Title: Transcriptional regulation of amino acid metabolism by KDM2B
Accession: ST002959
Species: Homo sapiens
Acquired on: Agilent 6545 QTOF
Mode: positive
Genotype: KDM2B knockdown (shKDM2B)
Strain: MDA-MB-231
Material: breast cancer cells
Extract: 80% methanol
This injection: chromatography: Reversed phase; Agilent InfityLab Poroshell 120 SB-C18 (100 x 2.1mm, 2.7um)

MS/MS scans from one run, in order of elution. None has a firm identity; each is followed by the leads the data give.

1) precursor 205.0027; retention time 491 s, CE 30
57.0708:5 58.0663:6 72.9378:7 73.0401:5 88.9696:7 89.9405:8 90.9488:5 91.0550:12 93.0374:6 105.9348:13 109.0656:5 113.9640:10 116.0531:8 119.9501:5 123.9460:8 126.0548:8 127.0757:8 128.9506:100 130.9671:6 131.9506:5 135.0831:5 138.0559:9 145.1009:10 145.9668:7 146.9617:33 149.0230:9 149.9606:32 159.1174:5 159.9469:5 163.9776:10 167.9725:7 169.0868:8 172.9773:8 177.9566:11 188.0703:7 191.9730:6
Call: Reads as inorganic or metal-containing ion. Estimated probability 0.80.

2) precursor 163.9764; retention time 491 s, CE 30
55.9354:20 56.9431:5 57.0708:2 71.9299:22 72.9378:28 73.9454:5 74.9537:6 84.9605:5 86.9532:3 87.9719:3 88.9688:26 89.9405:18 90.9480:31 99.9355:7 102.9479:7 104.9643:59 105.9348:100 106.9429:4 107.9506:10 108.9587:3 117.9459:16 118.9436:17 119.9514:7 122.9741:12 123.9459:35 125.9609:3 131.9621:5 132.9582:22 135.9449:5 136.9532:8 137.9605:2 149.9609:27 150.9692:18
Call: Reads as inorganic or metal-containing ion. Estimated probability 0.80.

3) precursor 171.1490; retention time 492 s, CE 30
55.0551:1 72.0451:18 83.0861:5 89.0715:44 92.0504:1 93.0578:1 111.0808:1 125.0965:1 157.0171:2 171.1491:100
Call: Tentatively 3-Cyclohexyl-1,1-dimethylurea, CN(C)C(=O)NC1CCCCC1 (C9H18N2O, [M+H]+). Estimated probability 0.66.
Structure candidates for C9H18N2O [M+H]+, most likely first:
3-Cyclohexyl-1,1-dimethylurea, CN(C)C(=O)NC1CCCCC1 0.66
none of these 0.34
Peak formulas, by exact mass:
72.0451: C3H6NO+ (C6H13N lost)
83.0861: C6H11+ (C3H8N2O lost)
89.0715: C3H9N2O+ (C6H10 lost)
171.1491: C9H19N2O+ precursor

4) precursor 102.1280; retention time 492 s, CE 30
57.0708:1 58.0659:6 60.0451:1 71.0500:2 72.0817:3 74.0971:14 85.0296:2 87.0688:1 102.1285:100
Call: Neutral losses: C2H4 to 74.0971, C2H7N to 57.0708. Small ions: 74.0971 C4H12N+. Formula: undetermined. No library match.

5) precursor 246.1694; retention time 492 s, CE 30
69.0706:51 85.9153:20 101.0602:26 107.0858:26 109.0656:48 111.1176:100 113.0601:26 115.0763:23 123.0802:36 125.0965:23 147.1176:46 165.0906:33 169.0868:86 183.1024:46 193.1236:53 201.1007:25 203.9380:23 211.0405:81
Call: Ion C12H24NO4+, likely [M+NH4]+ of C12H20O4; structure open. Estimated probability 0.82.
Peak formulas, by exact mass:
69.0706: C5H9+
101.0602: C5H9O2+
107.0858: C8H11+
109.0656: C7H9O+
111.1176: C8H15+
113.0601: C6H9O2+
115.0763: C6H11O2+
123.0802: C8H11O+
125.0965: C8H13O+
147.1176: C11H15+ (CH9NO4 lost)
165.0906: C10H13O2+ (C2H11NO2 lost)
169.0868: C9H13O3+ (C3H11NO lost)
183.1024: C10H15O3+ (C2H9NO lost)
193.1236: C12H17O2+ (2 H2O + NH3 lost)

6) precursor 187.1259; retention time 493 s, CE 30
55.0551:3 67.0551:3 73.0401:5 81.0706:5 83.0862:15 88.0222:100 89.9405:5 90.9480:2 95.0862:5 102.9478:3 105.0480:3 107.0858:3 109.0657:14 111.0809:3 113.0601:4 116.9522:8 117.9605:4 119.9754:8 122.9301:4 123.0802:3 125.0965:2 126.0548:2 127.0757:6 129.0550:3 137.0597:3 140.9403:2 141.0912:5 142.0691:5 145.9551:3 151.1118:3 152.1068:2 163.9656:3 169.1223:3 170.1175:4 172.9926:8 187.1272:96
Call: Ion C9H19N2S+, likely [M+H]+ of C9H18N2S; structure open. Estimated probability 0.73.
Structure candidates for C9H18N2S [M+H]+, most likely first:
3-cyclohexyl-1,1-dimethylthiourea, CN(C)C(=S)NC1CCCCC1 0.45
none of these 0.55
Peak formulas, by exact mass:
81.0706: C6H9+
83.0862: C6H11+
88.0222: C3H6NS+ (C6H13N lost)
95.0862: C7H11+ (C2H8N2S lost)
142.0691: C7H12NS+ (C2H7N lost)
187.1272: C9H19N2S+ precursor

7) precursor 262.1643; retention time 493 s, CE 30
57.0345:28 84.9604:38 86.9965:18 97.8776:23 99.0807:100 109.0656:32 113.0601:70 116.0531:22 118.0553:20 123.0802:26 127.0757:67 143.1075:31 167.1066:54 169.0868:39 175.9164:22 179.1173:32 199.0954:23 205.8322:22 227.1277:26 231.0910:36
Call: Ion C12H24NO5+, likely [M+NH4]+ of C12H20O5; structure open. A better scan would help confirm this. Estimated probability 0.92.
Peak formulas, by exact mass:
57.0345: C3H5O+
99.0807: C6H11O+
109.0656: C7H9O+
113.0601: C6H9O2+
123.0802: C8H11O+
127.0757: C7H11O2+
143.1075: C8H15O2+
167.1066: C10H15O2+ (C2H9NO3 lost)
169.0868: C9H13O3+ (C3H11NO2 lost)
227.1277: C12H19O4+ (H2O + NH3 lost)

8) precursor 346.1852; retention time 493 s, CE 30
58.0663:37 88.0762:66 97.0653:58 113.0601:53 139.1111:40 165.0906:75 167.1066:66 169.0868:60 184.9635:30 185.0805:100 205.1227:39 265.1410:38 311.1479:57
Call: Ion formula probably C16H28NO7+. A better scan would help confirm this. Estimated probability 0.77.
Peak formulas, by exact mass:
58.0663: C3H8N+
88.0762: C4H10NO+
97.0653: C6H9O+
113.0601: C6H9O2+
165.0906: C10H13O2+
167.1066: C10H15O2+
169.0868: C9H13O3+
185.0805: C9H13O4+
205.1227: C13H17O2+

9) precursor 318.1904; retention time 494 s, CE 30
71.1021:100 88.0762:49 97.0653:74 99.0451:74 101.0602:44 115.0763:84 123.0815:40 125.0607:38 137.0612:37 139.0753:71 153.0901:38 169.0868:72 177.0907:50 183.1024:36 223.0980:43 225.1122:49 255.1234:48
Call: Ion formula probably C15H28NO6+. A better scan would help confirm this. Estimated probability 0.84.
Peak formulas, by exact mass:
88.0762: C4H10NO+
97.0653: C6H9O+
99.0451: C5H7O2+
101.0602: C5H9O2+
115.0763: C6H11O2+
123.0815: C8H11O+
125.0607: C7H9O2+
139.0753: C8H11O2+
169.0868: C9H13O3+
183.1024: C10H15O3+
223.0980: C12H15O4+ (C3H13NO2 lost)
225.1122: C12H17O4+ (C3H11NO2 lost)
255.1234: C13H19O5+ (C2H9NO lost)

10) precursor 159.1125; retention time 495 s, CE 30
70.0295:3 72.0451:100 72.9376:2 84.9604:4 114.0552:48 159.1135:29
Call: Tentatively N,N-dimethylmorpholine-4-carboxamide, CN(C)C(=O)N1CCOCC1 (C7H14N2O2, [M+H]+). Estimated probability 0.55.
Structure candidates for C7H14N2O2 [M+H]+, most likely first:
N,N-dimethylmorpholine-4-carboxamide, CN(C)C(=O)N1CCOCC1 0.55
none of these 0.45
Peak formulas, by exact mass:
72.0451: C3H6NO+ (C4H9NO lost)
114.0552: C5H8NO2+ (C2H7N lost)
159.1135: C7H15N2O2+ precursor

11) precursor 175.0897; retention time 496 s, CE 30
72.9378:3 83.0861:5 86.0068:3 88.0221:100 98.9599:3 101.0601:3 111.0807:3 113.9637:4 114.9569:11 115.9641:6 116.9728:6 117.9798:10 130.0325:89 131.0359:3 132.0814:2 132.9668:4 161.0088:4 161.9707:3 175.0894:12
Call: Ion C7H15N2OS+, likely [M+H]+ of C7H14N2OS; structure open. Estimated probability 0.88.
Structure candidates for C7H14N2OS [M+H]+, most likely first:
N,N-dimethylmorpholine-4-carbothioamide, CN(C)C(=S)N1CCOCC1 0.37
none of these 0.63
Peak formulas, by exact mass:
83.0861: C6H11+ (CH4N2OS lost)
88.0221: C3H6NS+ (C4H9NO lost)
130.0325: C5H8NOS+ (C2H7N lost)
175.0894: C7H15N2OS+ precursor

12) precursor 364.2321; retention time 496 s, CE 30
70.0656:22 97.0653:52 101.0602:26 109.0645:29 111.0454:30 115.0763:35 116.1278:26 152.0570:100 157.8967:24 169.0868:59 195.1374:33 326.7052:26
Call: Small ions: 101.0602 C5H9O2+, 97.0653 C6H9O+, 70.0656 C4H8N+. Possible markers: 70.0656 (proline immonium). Formula: undetermined. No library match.

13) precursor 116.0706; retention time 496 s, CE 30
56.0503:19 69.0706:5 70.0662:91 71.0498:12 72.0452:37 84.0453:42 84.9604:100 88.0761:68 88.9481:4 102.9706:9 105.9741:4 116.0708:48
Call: Ion C5H10NO2+, likely [M+H]+ of C5H9NO2; structure open. Estimated probability 0.77.
Peak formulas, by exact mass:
56.0503: C3H6N+ (C2H4O2 lost)
70.0662: C4H8N+ (CH2O2 lost)
71.0498: C4H7O+ (CH3NO lost)
72.0452: C3H6NO+ (C2H4O lost)
84.0453: C4H6NO+ (CH4O lost)
88.0761: C4H10NO+ (CO lost)
116.0708: C5H10NO2+ precursor

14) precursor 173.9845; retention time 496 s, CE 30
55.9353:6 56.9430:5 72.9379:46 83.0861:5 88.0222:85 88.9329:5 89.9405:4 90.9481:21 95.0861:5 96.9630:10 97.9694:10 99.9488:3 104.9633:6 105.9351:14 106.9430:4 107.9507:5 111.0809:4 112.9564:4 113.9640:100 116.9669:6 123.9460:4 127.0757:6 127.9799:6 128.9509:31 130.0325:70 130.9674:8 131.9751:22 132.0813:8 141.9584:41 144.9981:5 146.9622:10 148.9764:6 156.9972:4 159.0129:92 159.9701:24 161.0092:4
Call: Reads as inorganic or metal-containing ion. Estimated probability 0.80.

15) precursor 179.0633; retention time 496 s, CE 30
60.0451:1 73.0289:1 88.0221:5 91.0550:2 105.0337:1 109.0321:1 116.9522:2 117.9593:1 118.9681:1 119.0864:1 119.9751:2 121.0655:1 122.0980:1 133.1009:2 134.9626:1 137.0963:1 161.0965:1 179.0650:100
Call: Reads as inorganic or metal-containing ion. A better scan would help confirm this. Estimated probability 0.78.

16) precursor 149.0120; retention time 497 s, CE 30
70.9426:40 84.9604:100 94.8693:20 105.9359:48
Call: Reads as inorganic or metal-containing ion. Estimated probability 0.65.
